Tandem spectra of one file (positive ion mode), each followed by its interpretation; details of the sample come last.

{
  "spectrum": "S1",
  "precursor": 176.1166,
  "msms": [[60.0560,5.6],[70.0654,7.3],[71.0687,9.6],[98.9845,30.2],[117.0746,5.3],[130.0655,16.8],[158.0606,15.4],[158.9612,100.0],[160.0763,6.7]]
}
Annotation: Small ions: 130.0655 C9H8N+, 70.0654 C4H8N+. Commonly read as 130.0655 (indole methylene), though other structures fit. The spectrum may be mixed. RT = 13.9 min CE 40.

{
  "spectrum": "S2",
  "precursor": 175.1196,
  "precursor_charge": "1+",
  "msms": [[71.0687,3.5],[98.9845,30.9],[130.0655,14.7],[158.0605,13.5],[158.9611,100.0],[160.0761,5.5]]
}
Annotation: Composition C6H15N4O2+; not identified further. This scan alone may not settle the call. Some main peaks are unassigned, so the spectrum may be mixed. RT = 13.9 min CE 40.

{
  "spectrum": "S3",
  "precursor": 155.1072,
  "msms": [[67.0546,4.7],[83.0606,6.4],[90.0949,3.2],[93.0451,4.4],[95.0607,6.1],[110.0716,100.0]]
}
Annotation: Best ion formula, uncertain: C9H15O2+. The call may need more than this one scan. RT = 13.9 min CE 40.

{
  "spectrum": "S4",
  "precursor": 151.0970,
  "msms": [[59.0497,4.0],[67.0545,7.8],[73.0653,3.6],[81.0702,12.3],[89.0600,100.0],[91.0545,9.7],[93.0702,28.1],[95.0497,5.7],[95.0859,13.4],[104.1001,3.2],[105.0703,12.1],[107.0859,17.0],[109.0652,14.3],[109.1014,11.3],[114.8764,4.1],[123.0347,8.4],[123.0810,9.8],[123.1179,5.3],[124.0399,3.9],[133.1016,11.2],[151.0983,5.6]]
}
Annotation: [M+H]+ of C6H14O4; a weak lead is Triethylene glycol, OCCOCCOCCO or something close to it. RT = 13.9 min CE 40.

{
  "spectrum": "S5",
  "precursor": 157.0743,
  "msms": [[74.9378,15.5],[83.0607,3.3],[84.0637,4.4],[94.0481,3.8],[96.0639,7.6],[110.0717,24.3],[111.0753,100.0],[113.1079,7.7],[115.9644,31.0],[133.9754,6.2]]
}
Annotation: Small ions: 110.0717 C5H8N3+. Commonly read as 110.0717 (histidine immonium), though other structures fit. The spectrum may be mixed. RT = 13.9 min CE 40.

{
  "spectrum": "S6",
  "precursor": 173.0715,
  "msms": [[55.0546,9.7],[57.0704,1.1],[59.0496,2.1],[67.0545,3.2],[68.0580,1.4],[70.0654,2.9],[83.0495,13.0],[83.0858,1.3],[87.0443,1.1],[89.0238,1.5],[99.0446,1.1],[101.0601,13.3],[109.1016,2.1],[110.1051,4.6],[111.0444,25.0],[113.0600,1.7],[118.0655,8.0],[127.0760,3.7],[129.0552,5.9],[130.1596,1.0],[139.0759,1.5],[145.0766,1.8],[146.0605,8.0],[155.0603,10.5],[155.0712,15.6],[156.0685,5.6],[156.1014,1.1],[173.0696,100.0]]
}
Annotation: Neutral losses: H2O to 155.0603, HCN to 146.0605. Small ions: 145.0766 C9H9N2+, 118.0655 C8H8N+, 109.1016 C8H13+, 83.0858 C6H11+, 83.0495 C5H7O+, 67.0545 C5H7+, 59.0496 C3H7O+, 55.0546 C4H7+. The spectrum may be mixed. RT = 13.9 min CE 40.

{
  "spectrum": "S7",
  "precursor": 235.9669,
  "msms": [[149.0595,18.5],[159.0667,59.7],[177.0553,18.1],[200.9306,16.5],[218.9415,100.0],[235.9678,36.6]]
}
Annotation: Likely inorganic or metal-containing ion. Estimated probability 0.80. RT = 13.9 min CE 40.

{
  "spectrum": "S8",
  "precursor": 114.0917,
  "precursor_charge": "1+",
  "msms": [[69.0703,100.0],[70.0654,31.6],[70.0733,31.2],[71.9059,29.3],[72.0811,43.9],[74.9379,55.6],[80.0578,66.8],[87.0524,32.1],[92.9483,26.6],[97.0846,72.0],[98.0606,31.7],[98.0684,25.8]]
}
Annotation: C6H12NO+; most likely C6H11NO as [M+H]+. No structure assigned. Some main peaks are unassigned, so the spectrum may be mixed. RT = 13.8 min CE 40.

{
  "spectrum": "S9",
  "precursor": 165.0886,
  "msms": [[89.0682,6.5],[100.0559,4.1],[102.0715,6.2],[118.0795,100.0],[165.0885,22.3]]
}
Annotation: Best ion formula, uncertain: C8H14NaO2+. Another ion of the same compound would help confirm this. Some main peaks are unassigned, so the spectrum may be mixed. RT = 13.9 min CE 40.

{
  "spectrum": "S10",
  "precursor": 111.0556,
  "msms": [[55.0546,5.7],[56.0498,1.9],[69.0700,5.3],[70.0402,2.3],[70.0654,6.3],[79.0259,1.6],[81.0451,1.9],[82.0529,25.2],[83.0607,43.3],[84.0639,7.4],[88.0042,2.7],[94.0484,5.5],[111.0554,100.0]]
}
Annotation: Likely Imidazole-4-acetaldehyde, O=CCc1c[nH]cn1 (C5H6N2O, [M+H]+). Estimated probability 0.79. The spectrum may be mixed. RT = 13.9 min CE 40.
Peak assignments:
  55.0546 C4H7+ (loss of CN2O)
  56.0498 C3H6N+ (loss of C2HNO)
  81.0451 C4H5N2+ (loss of CH2O)
  83.0607 C4H7N2+ (loss of CO)
  111.0554 C5H7N2O+ precursor
Candidates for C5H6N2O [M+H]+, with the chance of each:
  Imidazole-4-acetaldehyde, O=CCc1c[nH]cn1: 79%
  not listed: 21%

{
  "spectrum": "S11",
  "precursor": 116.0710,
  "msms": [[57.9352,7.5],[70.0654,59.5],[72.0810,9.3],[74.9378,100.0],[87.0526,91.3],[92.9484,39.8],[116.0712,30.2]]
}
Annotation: Best ion formula, uncertain: C5H10NO2+. Some main peaks are unassigned, so the spectrum may be mixed. The spectrum may be mixed. RT = 13.9 min CE 40.

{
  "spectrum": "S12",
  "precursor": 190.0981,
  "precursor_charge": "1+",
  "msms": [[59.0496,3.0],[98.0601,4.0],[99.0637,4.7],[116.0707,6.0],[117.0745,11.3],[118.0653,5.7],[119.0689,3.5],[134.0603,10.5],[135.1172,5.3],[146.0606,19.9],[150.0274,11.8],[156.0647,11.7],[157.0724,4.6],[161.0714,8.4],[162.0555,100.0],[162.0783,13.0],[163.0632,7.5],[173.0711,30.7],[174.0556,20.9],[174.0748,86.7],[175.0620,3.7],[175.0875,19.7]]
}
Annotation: Best ion formula, uncertain: C10H12N3O+. Some main peaks are unassigned, so the spectrum may be mixed. RT = 13.9 min CE 40.

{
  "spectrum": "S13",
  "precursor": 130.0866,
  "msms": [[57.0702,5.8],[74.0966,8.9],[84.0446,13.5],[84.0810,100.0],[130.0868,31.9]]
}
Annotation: C6H12NO2+; most likely C6H11NO2 as [M+H]+. No structure assigned. Estimated probability 0.83. RT = 13.8 min CE 40.
Peak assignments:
  57.0702 C4H9+ (loss of C2H3NO2)
  74.0966 C4H12N+ (loss of C2O2)
  84.0446 C4H6NO+ (loss of C2H6O)
  84.0810 C5H10N+ (loss of CH2O2)
  130.0868 C6H12NO2+ precursor
Candidates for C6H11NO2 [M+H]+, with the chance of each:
  cycloleucine, NC1(C(=O)O)CCCC1: 36%
  not listed: 64%

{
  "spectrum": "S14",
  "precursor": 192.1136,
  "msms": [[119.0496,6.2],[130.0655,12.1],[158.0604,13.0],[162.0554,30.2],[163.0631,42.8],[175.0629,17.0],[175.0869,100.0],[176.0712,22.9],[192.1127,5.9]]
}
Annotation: C10H14N3O+; most likely C10H13N3O as [M+H]+. No structure assigned. Some main peaks are unassigned, so the spectrum may be mixed. RT = 13.8 min CE 40.

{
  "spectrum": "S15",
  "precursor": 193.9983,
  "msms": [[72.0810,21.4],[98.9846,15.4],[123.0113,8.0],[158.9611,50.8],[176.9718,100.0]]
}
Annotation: Likely Medronic acid, O=P(O)(O)CP(=O)(O)O (CH6O6P2, [M+NH4]+). Estimated probability 0.80. RT = 13.8 min CE 40.
Peak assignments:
  158.9611 CH5O5P2+ (loss of H2O + NH3)
  176.9718 CH7O6P2+ (loss of NH3)
Candidates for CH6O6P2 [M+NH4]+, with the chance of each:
  Medronic acid, O=P(O)(O)CP(=O)(O)O: 80%
  not listed: 20%

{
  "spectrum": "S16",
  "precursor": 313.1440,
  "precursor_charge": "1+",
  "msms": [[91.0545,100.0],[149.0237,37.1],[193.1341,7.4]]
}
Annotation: [M+H]+ of C19H20O4; probably Benzyl butyl phthalate, CCCCOC(=O)c1ccccc1C(=O)OCc1ccccc1 or a near isomer. Estimated probability 0.86. RT = 13.9 min CE 40.
Peak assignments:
  91.0545 C7H7+
  149.0237 C8H5O3+
Candidates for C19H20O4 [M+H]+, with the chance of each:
  Benzyl butyl phthalate, CCCCOC(=O)c1ccccc1C(=O)OCc1ccccc1: 86%
  not listed: 14%

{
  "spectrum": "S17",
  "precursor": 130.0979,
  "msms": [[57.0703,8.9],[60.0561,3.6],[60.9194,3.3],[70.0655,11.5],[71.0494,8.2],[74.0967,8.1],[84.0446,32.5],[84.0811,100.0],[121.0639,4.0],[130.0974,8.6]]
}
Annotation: C5H12N3O+; most likely C5H11N3O as [M+H]+. No structure assigned. The spectrum may be mixed. RT = 13.9 min CE 40.

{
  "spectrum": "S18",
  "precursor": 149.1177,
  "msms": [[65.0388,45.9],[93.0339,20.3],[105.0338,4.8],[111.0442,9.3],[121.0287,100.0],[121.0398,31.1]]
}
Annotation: Best ion formula, uncertain: C7H17O3+. The spectrum may be mixed. RT = 13.9 min CE 40.

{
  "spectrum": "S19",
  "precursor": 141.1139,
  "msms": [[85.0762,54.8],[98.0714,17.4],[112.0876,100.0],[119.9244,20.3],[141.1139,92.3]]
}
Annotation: [M+H]+ of C6H12N4; probably Methenamine, C1N2CN3CN1CN(C2)C3 or a near isomer. Estimated probability 0.80. RT = 13.9 min CE 40.
Peak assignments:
  85.0762 C4H9N2+ (loss of C2H4N2)
  98.0714 C4H8N3+ (loss of C2H5N)
  112.0876 C5H10N3+ (loss of CH3N)
  141.1139 C6H13N4+ precursor
Candidates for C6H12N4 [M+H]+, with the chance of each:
  Methenamine, C1N2CN3CN1CN(C2)C3: 40%
  1,2,3,4,5,6,7,8-octahydropyrazino[2,3-b]pyrazine, C1CNC2=C(N1)NCCN2: 4%
  not listed: 56%

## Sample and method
Instrument: Thermo Q Exactive HF-X Orbitrap
This injection: run type: pooled QC; method: positive ion data-dependent MS/MS; material: Blood (serum); chromatography: HILIC; SeQuant ZIC- pHILIC (150 x 2.1mm,5um)
Project: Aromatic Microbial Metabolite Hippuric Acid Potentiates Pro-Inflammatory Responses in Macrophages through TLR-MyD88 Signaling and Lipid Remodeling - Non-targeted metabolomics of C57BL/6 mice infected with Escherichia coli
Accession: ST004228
